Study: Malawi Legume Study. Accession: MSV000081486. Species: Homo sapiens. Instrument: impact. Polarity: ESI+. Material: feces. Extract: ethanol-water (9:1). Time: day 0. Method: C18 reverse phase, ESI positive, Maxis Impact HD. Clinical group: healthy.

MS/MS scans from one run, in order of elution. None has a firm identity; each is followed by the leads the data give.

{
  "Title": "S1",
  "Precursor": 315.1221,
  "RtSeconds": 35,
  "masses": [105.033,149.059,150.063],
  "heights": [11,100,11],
  "ion": ["C7H5O+ benzoyl","C9H9O2+ (piece *CCOC(=O)c1ccccc1)",""]
}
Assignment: [M+H]+ of C18H18O5, probably Diethylene glycol dibenzoate, O=C(OCCOCCOC(=O)c1ccccc1)c1ccccc1.
Structure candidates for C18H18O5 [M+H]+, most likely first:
0.84 Diethylene glycol dibenzoate, O=C(OCCOCCOC(=O)c1ccccc1)c1ccccc1
0.16 not listed

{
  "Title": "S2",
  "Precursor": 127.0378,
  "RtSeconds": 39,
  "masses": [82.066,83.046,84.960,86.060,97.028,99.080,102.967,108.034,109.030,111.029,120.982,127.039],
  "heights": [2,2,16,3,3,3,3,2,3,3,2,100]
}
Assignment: Likely inorganic or metal-containing ion.

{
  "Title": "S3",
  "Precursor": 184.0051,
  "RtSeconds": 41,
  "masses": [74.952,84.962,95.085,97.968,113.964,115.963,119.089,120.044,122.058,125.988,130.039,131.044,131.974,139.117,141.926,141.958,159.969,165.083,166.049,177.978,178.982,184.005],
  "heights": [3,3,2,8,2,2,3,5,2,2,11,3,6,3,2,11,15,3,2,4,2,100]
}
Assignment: Precursor loses C3H6 to 141.958.

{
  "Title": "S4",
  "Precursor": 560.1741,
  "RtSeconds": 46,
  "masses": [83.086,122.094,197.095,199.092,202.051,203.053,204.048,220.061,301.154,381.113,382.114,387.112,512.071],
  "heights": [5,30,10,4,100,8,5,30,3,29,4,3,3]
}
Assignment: Candidate ion formulas, none certain: C25H31NNaO12+ 0.16.

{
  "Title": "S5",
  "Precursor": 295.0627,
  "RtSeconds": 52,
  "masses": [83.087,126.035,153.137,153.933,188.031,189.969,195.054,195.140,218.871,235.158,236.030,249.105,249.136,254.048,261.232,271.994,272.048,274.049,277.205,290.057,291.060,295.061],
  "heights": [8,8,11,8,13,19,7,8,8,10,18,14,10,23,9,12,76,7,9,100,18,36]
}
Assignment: Tentative composition C17H11O5+. May be an in-source fragment. Some main peaks are unassigned, so the spectrum may be mixed.

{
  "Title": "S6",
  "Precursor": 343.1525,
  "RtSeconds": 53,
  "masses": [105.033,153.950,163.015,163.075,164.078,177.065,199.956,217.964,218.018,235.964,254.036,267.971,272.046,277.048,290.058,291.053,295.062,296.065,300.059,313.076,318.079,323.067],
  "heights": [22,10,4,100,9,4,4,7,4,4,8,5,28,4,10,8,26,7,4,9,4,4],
  "ion": ["C7H5O+","","","C10H11O2+","","","","","","","","","","","","","","","","","",""]
}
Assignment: Tentatively Di(propylene glycol) dibenzoate, CC(COCC(C)OC(=O)c1ccccc1)OC(=O)c1ccccc1 (C20H22O5, [M+H]+).
Structure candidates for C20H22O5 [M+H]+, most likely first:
0.51 Di(propylene glycol) dibenzoate, CC(COCC(C)OC(=O)c1ccccc1)OC(=O)c1ccccc1
0.09 2-(2-benzoyloxypropoxy)propyl benzoate, CC(COC(=O)c1ccccc1)OCC(C)OC(=O)c1ccccc1
0.05 3-(3-benzoyloxypropoxy)propyl benzoate, O=C(OCCCOCCCOC(=O)c1ccccc1)c1ccccc1
0.35 not listed

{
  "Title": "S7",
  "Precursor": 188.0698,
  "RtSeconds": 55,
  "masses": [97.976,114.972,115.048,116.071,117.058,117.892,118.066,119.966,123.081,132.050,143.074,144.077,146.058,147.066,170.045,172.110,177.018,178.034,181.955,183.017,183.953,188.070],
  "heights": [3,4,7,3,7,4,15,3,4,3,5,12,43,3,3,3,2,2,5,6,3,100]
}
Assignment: Tentative composition C11H10NO2+.

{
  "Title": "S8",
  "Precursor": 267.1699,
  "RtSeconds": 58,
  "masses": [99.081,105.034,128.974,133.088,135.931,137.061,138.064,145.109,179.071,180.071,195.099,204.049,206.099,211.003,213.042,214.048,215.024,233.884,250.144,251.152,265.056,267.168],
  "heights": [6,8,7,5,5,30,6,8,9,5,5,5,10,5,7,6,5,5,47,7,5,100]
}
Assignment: Composition C14H23N2O3+; not identified further. This scan alone may not settle the call.

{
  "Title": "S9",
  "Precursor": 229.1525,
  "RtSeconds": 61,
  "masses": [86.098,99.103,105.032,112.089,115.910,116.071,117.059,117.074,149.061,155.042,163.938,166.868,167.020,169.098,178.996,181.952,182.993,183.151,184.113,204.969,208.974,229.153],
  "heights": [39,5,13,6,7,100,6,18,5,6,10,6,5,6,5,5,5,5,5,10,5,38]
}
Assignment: Small ions: 86.098 C5H12N+.

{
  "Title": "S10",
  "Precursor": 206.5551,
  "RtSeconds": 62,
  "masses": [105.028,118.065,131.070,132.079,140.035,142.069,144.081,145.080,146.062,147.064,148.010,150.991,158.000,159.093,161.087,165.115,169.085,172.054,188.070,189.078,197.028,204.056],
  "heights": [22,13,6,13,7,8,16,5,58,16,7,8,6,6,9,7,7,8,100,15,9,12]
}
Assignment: No confident match or formula.

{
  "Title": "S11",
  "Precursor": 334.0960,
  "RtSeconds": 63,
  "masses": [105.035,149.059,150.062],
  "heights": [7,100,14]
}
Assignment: Unassigned.

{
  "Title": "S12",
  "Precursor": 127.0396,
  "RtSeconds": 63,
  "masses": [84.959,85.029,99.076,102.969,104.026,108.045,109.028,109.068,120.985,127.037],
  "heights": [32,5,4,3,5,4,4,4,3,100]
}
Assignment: Precursor loses H2O to 109.028, C2H2O to 85.029. Small ions: 85.029 C4H5O2+.

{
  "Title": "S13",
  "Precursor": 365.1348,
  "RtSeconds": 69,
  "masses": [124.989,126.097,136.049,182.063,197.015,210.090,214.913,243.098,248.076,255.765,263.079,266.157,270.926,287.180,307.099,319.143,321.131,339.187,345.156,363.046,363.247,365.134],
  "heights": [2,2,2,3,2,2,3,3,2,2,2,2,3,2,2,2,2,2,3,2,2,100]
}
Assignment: Composition C20H22NaO5+; not identified further. This ion alone may not settle the call.

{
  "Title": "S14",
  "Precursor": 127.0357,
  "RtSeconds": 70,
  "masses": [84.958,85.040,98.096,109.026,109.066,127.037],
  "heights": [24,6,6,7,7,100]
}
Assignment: Precursor loses H2O to 109.026.

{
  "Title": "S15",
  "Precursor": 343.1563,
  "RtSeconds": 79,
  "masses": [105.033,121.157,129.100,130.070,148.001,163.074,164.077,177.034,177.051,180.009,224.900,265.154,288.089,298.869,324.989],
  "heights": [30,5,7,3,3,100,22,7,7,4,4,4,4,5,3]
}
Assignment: Composition C20H23O5+; not identified further. This scan alone may not settle the call. Some main peaks are unassigned, so the spectrum may be mixed.
